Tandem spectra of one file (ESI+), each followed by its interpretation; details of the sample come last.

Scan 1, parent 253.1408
57.0703	131	C4H9+ (C8H13NaO4 lost)
71.9909	23
84.9597	130
97.0284	57	C5H5O2+ (C7H17NaO2 lost)
98.9843	252
109.1013	27
123.0438	82	C7H7O2+ (C5H15NaO2 lost)
123.0802	29
141.0547	373	C7H9O3+ (C5H13NaO lost)
151.1111	34
163.0072	33
175.0059	60
179.1069	150	C11H15O2+ (CH7NaO2 lost)
197.1176	999	C11H17O3+ (CH5NaO lost)
221.1522	66
238.9457	48
239.0970	42
Annotation: Ion formula probably C12H22NaO4+. This ion alone may not settle the call. Estimated probability 0.67. The spectrum may be mixed. tR 13.3 min. CE 32.

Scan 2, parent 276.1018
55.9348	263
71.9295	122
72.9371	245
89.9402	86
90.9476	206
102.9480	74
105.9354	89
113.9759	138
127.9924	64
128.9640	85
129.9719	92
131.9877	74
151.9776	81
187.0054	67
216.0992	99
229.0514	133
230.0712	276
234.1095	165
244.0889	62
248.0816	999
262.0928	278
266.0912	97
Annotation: Probably not a sample metabolite as such: iron adduct ion, FeC11H24O4+. Estimated probability 0.91. The spectrum may be mixed. tR 13.3 min. CE 32.

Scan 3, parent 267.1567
57.0700	192	C4H9+
67.0546	41	C5H7+
71.0855	322	C5H11+ (C8H13NaO4 lost)
80.9496	31
81.0701	157	C6H9+ (C7H15NaO4 lost)
84.9592	39
91.0550	36
95.0858	34
123.1171	116	C9H15+ (C4H9NaO4 lost)
141.1275	690	C9H17O+ (C4H7NaO3 lost)
141.1506	48
222.8823	37
235.1303	88	C12H20NaO3+ (CH4O lost)
237.1096	40
249.1849	38
252.8983	38
253.1396	999
253.1977	72
267.1530	497
Annotation: The ion is C13H24NaO4+. This ion alone may not settle the call. Estimated probability 0.94. tR 13.3 min. CE 32.

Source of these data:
Organism or sample type: Homo sapiens
Acquired on: Thermo Q Exactive HF-X Orbitrap
Sample: birth outcome: Live birth; material: seminal plasma; clinical group: low semen quality; seminal quality: LSQ; chromatography: Reversed phase; Acquity UPLC HSS T3 C18 (100 x 2.1mm, 1.8um)
Title: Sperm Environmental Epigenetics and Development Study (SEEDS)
